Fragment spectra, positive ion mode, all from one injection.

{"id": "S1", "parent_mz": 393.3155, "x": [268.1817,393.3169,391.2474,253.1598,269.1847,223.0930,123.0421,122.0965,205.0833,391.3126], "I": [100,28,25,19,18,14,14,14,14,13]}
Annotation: The ion is C28H41O+. This scan alone may not settle the call. Observed at 7.4 min.

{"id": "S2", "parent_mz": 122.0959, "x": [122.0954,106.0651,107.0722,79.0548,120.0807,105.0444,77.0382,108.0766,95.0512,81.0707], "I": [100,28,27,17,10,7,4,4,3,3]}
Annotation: Ion C8H12N+, likely [M+H]+ of C8H11N; structure open. Estimated probability 0.89. Observed at 7.7 min.
Possible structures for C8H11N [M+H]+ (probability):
- 0.21 2,4,6-Trimethylpyridine, Cc1cc(C)nc(C)c1
- 0.04 3,5-Xylidine, Cc1cc(C)cc(N)c1
- 0.03 2,3-Xylidine, Cc1cccc(N)c1C
- 0.03 2,4-Dimethylaniline, Cc1ccc(N)c(C)c1
- 0.69 other
Assigned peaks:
- 77.0382 = C6H5+
- 79.0548 = C6H7+
- 106.0651 = C7H8N+
- 107.0722 = C7H9N+•
- 122.0954 = C8H12N+ precursor

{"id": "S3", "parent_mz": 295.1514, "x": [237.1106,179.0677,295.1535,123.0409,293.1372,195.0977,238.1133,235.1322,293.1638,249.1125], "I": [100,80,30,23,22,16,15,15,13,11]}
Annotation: Tentative composition C14H24NaO5+. Observed at 7.8 min.

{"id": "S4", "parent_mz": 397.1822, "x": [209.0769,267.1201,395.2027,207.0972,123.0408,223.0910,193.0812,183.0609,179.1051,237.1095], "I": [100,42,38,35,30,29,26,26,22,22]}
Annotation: Ion C18H30NaO8+, likely [M+Na]+ of C18H30O8; structure open. This scan alone may not settle the call. Estimated probability 0.83. Observed at 7.7 min.
Assigned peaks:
- 179.1051 = C11H15O2+
- 209.0769 = C9H14NaO4+
- 237.1095 = C11H18NaO4+
- 267.1201 = C12H20NaO5+

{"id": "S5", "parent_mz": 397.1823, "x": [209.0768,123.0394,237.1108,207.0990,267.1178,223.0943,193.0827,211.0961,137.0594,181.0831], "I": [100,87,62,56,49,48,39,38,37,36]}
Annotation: Ion C18H30NaO8+, likely [M+Na]+ of C18H30O8; structure open. This scan alone may not settle the call. Estimated probability 0.84. Observed at 8.4 min.
Assigned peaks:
- 137.0594 = C8H9O2+
- 181.0831 = C8H14NaO3+
- 193.0827 = C9H14NaO3+
- 207.0990 = C10H16NaO3+
- 209.0768 = C9H14NaO4+
- 211.0961 = C11H15O4+
- 223.0943 = C10H16NaO4+
- 237.1108 = C13H17O4+

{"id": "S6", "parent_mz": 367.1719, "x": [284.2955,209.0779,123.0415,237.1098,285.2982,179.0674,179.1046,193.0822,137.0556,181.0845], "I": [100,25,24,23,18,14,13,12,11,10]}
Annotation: Tentative composition C17H28NaO7+. This spectrum alone may not be enough to confirm it. Observed at 7.2 min.

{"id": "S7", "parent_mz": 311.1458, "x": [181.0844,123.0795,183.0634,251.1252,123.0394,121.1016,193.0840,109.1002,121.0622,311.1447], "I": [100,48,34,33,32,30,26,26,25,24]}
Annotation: Tentative composition C14H24NaO6+. This scan alone may not settle the call. Estimated probability 0.81. Observed at 6.9 min.
Assigned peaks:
- 109.1002 = C8H13+
- 121.0622 = C6H10NaO+
- 121.1016 = C9H13+
- 181.0844 = C10H13O3+
- 251.1252 = C12H20NaO4+
- 311.1447 = C14H24NaO6+ precursor

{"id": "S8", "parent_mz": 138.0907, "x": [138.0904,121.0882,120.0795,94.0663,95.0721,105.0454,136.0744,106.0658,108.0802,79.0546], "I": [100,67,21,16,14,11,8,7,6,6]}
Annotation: Tentative composition C8H12NO+. This spectrum alone may not be enough to confirm it. Estimated probability 0.68. Observed at 7.9 min.
Assigned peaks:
- 79.0546 = C6H7+
- 108.0802 = C7H10N+
- 120.0795 = C8H10N+
- 121.0882 = C8H11N+•
- 138.0904 = C8H12NO+ precursor

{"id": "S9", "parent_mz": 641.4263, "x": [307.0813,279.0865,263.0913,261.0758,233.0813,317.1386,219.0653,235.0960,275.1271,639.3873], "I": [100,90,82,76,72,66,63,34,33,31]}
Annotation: Tentative composition C35H61O10+. This ion alone may not settle the call. Estimated probability 0.67. Observed at 6.7 min.
Assigned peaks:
- 219.0653 = C12H11O4+
- 233.0813 = C13H13O4+
- 235.0960 = C13H15O4+
- 261.0758 = C14H13O5+
- 263.0913 = C14H15O5+
- 275.1271 = C16H19O4+
- 279.0865 = C14H15O6+
- 307.0813 = C15H15O7+
- 317.1386 = C18H21O5+

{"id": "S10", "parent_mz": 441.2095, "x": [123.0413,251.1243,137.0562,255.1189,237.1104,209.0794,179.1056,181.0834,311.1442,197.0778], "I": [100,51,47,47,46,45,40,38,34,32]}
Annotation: Ion C20H34NaO9+, likely [M+Na]+ of C20H34O9; structure open. This scan alone may not settle the call. Estimated probability 0.79. Observed at 7.6 min.
Assigned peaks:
- 137.0562 = C6H10NaO2+
- 179.1056 = C11H15O2+
- 181.0834 = C8H14NaO3+
- 197.0778 = C8H14NaO4+
- 209.0794 = C11H13O4+
- 237.1104 = C13H17O4+
- 251.1243 = C12H20NaO4+
- 255.1189 = C11H20NaO5+
- 311.1442 = C14H24NaO6+

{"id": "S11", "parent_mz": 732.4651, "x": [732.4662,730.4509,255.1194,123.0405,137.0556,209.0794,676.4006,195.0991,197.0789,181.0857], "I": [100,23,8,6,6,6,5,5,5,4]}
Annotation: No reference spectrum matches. No formula scored well. Precursor loses C4H8 to 676.4006. Observed at 6.7 min.

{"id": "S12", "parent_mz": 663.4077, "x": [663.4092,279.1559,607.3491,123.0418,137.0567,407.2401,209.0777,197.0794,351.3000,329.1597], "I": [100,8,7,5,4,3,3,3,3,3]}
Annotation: Tentative composition C35H60NaO10+. Estimated probability 0.57. Observed at 6.8 min.
Assigned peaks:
- 137.0567 = C6H10NaO2+
- 197.0794 = C10H13O4+
- 209.0777 = C9H14NaO4+
- 279.1559 = C14H24NaO4+
- 329.1597 = C16H25O7+
- 663.4092 = C35H60NaO10+ precursor

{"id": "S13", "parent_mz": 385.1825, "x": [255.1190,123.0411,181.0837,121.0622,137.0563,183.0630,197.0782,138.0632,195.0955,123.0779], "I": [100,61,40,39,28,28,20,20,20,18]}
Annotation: Tentative composition C17H30NaO8+. Estimated probability 0.60. Observed at 7.1 min.
Assigned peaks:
- 121.0622 = C6H10NaO+
- 137.0563 = C6H10NaO2+
- 181.0837 = C8H14NaO3+
- 183.0630 = C7H12NaO4+
- 197.0782 = C8H14NaO4+
- 255.1190 = C11H20NaO5+

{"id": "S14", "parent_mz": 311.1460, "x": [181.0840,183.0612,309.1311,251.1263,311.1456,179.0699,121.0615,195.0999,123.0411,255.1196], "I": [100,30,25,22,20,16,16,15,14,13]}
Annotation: Tentative composition C14H24NaO6+. This spectrum alone may not be enough to confirm it. Observed at 7.7 min.

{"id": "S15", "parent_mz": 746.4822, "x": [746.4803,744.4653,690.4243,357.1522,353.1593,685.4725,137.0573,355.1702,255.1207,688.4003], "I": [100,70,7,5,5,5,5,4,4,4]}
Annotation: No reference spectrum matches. Ranked ion formulas (unconfirmed): C40H69NNaO10+ (94% of fragment height). Observed at 6.8 min.

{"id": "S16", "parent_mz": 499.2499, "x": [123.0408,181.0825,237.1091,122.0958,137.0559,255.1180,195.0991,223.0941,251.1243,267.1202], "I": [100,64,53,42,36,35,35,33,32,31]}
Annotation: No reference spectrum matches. No formula scored well. Fragments with one fitting formula: 122.0958 C8H12N+. Observed at 7.9 min.

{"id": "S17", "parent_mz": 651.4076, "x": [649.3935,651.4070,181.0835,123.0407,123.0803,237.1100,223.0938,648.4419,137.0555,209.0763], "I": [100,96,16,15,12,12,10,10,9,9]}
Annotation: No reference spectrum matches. No formula scored well. Observed at 6.7 min.

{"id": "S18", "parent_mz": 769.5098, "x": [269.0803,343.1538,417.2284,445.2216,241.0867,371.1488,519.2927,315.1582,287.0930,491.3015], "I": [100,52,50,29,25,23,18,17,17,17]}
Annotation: Tentative composition C42H73O12+. This ion alone may not settle the call. Estimated probability 0.56. Observed at 7.2 min.
Assigned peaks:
- 269.0803 = C16H13O4+
- 315.1582 = C19H23O4+
- 343.1538 = C20H23O5+
- 371.1488 = C21H23O6+

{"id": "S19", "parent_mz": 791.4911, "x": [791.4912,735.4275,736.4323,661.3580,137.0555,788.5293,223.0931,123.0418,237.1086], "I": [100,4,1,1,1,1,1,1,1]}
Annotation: Tentative composition C42H72NaO12+. This scan alone may not settle the call. Estimated probability 0.74. Observed at 7.1 min.
Assigned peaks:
- 223.0931 = C10H16NaO4+
- 237.1086 = C11H18NaO4+
- 735.4275 = C38H64NaO12+
- 791.4912 = C42H72NaO12+ precursor

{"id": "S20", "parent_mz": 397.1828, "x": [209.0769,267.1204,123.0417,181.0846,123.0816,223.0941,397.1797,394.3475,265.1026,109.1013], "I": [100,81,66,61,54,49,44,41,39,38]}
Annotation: Ion C18H30NaO8+, likely [M+Na]+ of C18H30O8; structure open. This scan alone may not settle the call. Estimated probability 0.82. Observed at 7.3 min.
Assigned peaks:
- 109.1013 = C8H13+
- 181.0846 = C10H13O3+
- 209.0769 = C9H14NaO4+
- 223.0941 = C10H16NaO4+
- 265.1026 = C12H18NaO5+
- 267.1204 = C12H20NaO5+
- 397.1797 = C18H30NaO8+ precursor

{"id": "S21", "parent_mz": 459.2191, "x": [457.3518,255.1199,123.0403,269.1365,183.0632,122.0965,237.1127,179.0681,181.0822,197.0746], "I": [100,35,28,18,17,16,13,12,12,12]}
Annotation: Probably not a sample metabolite as such: magnesium adduct ion, MgC16H38N3O8Cl+. Estimated probability 0.85. Observed at 7.9 min.

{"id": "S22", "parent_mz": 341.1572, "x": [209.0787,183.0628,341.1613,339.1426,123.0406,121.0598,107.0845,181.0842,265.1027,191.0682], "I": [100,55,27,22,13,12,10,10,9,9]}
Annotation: Tentative composition C15H26NaO7+. This spectrum alone may not be enough to confirm it. Estimated probability 0.68. Observed at 7.9 min.
Assigned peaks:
- 107.0845 = C8H11+
- 183.0628 = C7H12NaO4+
- 191.0682 = C9H12NaO3+
- 209.0787 = C9H14NaO4+
- 265.1027 = C12H18NaO5+

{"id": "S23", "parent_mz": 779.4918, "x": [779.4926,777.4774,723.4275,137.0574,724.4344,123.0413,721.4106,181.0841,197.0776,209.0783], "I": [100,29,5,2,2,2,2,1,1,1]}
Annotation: Tentative composition C43H71O12+. This scan alone may not settle the call. Observed at 7.0 min.

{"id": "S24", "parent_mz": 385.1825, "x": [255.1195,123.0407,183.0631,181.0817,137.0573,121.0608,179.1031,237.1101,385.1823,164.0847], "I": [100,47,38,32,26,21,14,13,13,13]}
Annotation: Tentative composition C17H30NaO8+. Estimated probability 0.60. Observed at 8.3 min.
Assigned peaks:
- 137.0573 = C6H10NaO2+
- 179.1031 = C9H16NaO2+
- 183.0631 = C7H12NaO4+
- 237.1101 = C11H18NaO4+
- 255.1195 = C11H20NaO5+
- 385.1823 = C17H30NaO8+ precursor

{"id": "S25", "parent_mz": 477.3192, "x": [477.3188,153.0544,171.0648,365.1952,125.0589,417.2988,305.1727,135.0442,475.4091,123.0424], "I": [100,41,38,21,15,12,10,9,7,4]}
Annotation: Ion C26H46NaO6+, likely [M+Na]+ of C26H46O6; structure open. Estimated probability 0.88. Observed at 6.7 min.
Possible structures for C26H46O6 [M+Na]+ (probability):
- 0.06 CCCCC(CC)COC(=O)C1CCC(OC(C)=O)CC1C(=O)OCC(CC)CCCC (in silico)
- 0.04 CCCCC(CC)COC(=O)C1CC(OC(C)=O)CC(C(=O)OCC(CC)CCCC)C1 (in silico)
- 0.90 other
Assigned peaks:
- 125.0589 = C7H9O2+
- 135.0442 = C8H7O2+
- 153.0544 = C8H9O3+
- 171.0648 = C8H11O4+
- 305.1727 = C16H26NaO4+
- 417.2988 = C26H41O4+
- 477.3188 = C26H46NaO6+ precursor

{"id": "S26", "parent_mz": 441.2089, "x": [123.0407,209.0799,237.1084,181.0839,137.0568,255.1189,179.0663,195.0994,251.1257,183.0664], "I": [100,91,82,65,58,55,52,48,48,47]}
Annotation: Ion C20H34NaO9+, likely [M+Na]+ of C20H34O9; structure open. This scan alone may not settle the call. Estimated probability 0.75. Observed at 8.1 min.
Assigned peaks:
- 137.0568 = C6H10NaO2+
- 181.0839 = C8H14NaO3+
- 195.0994 = C9H16NaO3+
- 209.0799 = C11H13O4+
- 237.1084 = C11H18NaO4+
- 255.1189 = C11H20NaO5+

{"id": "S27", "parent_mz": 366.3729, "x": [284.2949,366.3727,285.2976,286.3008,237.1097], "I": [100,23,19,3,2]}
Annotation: Tentatively N-cyclohexyloctadecanamide, CCCCCCCCCCCCCCCCCC(=O)NC1CCCCC1 or a related isomer (C24H47NO, [M+H]+). Estimated probability 0.66. Observed at 7.2 min.
Possible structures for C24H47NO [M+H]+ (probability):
- 0.66 N-cyclohexyloctadecanamide, CCCCCCCCCCCCCCCCCC(=O)NC1CCCCC1
- 0.34 other
Assigned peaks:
- 284.2949 = C18H38NO+
- 366.3727 = C24H48NO+ precursor

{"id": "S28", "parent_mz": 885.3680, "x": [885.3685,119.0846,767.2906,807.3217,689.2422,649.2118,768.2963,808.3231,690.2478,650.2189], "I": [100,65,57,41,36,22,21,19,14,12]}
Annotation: Tentatively CC(C)(c1ccccc1)c1ccc(OP2(=O)OCC3(CO2)COP(=O)(Oc2ccc(C(C)(C)c4ccccc4)cc2C(C)(C)c2ccccc2)OC3)c(C(C)(C)c2ccccc2)c1 (C53H58O8P2, [M+H]+). Estimated probability 0.54. Observed at 6.7 min.
Possible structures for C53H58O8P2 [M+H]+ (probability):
- 0.54 CC(C)(c1ccccc1)c1ccc(OP2(=O)OCC3(CO2)COP(=O)(Oc2ccc(C(C)(C)c4ccccc4)cc2C(C)(C)c2ccccc2)OC3)c(C(C)(C)c2ccccc2)c1
- 0.46 other
Assigned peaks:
- 119.0846 = C9H11+
- 807.3217 = C47H53O8P2+
- 885.3685 = C53H59O8P2+ precursor

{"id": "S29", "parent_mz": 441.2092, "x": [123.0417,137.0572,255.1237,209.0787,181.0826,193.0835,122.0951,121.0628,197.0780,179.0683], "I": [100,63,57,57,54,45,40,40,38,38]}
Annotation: Ion C20H34NaO9+, likely [M+Na]+ of C20H34O9; structure open. This scan alone may not settle the call. Estimated probability 0.79. Observed at 7.0 min.
Assigned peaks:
- 121.0628 = C6H10NaO+
- 137.0572 = C6H10NaO2+
- 179.0683 = C8H12NaO3+
- 181.0826 = C8H14NaO3+
- 193.0835 = C9H14NaO3+
- 197.0780 = C8H14NaO4+
- 209.0787 = C9H14NaO4+

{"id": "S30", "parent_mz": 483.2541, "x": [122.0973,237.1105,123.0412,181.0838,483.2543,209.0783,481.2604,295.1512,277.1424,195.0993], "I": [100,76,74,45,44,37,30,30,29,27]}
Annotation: Tentative composition C23H40NaO9+. This scan alone may not settle the call. Estimated probability 0.70. Observed at 7.8 min.
Assigned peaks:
- 181.0838 = C8H14NaO3+
- 195.0993 = C9H16NaO3+
- 209.0783 = C9H14NaO4+
- 237.1105 = C13H17O4+
- 295.1512 = C14H24NaO5+
- 483.2543 = C23H40NaO9+ precursor

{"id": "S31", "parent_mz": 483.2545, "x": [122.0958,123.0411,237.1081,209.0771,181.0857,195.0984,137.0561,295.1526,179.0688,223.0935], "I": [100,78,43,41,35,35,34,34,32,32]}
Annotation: Tentative composition C23H40NaO9+. This scan alone may not settle the call. Estimated probability 0.63. Observed at 7.4 min.
Assigned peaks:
- 137.0561 = C6H10NaO2+
- 179.0688 = C10H11O3+
- 181.0857 = C10H13O3+
- 195.0984 = C9H16NaO3+
- 209.0771 = C9H14NaO4+
- 223.0935 = C10H16NaO4+
- 237.1081 = C11H18NaO4+
- 295.1526 = C16H23O5+

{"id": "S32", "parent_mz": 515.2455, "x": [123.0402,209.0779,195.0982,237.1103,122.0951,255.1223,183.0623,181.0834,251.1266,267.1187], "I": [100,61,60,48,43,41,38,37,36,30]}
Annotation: Tentative composition C23H40NaO11+. This scan alone may not settle the call. Estimated probability 0.68. Observed at 8.0 min.
Assigned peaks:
- 181.0834 = C8H14NaO3+
- 183.0623 = C7H12NaO4+
- 195.0982 = C9H16NaO3+
- 209.0779 = C9H14NaO4+
- 237.1103 = C13H17O4+
- 251.1266 = C14H19O4+
- 255.1223 = C13H19O5+
- 267.1187 = C12H20NaO5+

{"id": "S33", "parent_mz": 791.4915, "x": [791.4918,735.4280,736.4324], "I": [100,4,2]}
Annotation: Tentative composition C42H72NaO12+. This scan alone may not settle the call. Estimated probability 0.75. Observed at 7.1 min.
Assigned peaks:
- 735.4280 = C38H64NaO12+
- 736.4324 = C38H65NaO12+•
- 791.4918 = C42H72NaO12+ precursor

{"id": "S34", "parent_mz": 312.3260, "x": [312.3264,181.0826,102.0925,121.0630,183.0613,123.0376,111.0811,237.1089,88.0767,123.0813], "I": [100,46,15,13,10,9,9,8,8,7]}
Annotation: Tentative composition C20H42NO+. This spectrum alone may not be enough to confirm it. Observed at 6.8 min.

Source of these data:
Organism or sample type: Engyodontium album
MS platform: impact HD
Preparation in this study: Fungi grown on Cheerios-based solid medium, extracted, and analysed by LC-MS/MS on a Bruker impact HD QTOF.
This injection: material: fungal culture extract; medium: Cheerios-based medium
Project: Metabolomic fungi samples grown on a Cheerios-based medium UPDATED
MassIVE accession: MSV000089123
